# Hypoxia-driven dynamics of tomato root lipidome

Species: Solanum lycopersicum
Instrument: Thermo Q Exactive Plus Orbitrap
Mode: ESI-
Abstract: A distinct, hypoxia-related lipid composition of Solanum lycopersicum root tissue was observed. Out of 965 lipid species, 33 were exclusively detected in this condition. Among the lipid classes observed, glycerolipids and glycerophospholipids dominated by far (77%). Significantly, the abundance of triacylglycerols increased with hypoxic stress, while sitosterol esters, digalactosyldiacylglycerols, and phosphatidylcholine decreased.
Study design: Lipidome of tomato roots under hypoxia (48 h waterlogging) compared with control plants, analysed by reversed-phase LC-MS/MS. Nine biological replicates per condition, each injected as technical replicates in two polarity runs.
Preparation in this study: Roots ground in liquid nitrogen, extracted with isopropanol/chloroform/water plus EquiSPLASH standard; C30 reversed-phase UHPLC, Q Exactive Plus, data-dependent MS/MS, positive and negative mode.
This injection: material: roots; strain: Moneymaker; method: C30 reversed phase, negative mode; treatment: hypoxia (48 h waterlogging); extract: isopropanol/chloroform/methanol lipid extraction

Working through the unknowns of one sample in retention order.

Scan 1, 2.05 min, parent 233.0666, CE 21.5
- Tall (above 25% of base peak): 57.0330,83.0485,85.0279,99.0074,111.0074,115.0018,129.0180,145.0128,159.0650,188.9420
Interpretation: Tentative composition C9H13O7-. This ion alone may not settle the call. The spectrum may be mixed.

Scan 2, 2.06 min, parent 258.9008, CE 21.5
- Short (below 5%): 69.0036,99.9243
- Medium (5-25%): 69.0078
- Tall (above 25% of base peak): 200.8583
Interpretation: Reads as inorganic or metal-containing ion. A better scan would help confirm this.

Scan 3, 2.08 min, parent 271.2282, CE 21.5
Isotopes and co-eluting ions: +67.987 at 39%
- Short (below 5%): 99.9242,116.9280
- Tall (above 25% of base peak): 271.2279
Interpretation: Tentative composition C16H31O3-. A better scan would help confirm this.

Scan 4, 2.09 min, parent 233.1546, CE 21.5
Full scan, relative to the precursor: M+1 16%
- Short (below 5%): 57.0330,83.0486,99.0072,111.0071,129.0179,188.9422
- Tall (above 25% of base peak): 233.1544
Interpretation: Tentative composition C15H21O2-. May be an in-source fragment.

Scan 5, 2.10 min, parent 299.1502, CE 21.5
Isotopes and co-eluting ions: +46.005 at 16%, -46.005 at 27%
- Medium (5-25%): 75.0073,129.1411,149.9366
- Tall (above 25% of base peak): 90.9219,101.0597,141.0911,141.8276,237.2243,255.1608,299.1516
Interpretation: Tentative composition C15H23O6-.

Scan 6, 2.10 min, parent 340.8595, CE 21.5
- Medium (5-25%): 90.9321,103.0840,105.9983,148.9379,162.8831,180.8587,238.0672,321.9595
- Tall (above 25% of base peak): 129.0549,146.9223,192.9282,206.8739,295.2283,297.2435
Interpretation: Reads as inorganic or metal-containing ion.

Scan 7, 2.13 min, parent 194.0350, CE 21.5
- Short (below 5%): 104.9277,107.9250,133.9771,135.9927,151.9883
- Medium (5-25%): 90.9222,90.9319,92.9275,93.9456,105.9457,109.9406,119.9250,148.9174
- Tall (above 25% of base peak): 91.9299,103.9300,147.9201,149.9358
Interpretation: Reads as inorganic or metal-containing ion. The spectrum may be mixed.

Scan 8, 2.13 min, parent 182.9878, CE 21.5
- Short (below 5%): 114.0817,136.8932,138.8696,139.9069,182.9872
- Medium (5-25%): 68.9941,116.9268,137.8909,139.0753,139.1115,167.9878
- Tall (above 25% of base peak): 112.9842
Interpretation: Reads as inorganic or metal-containing ion. The spectrum may be mixed.
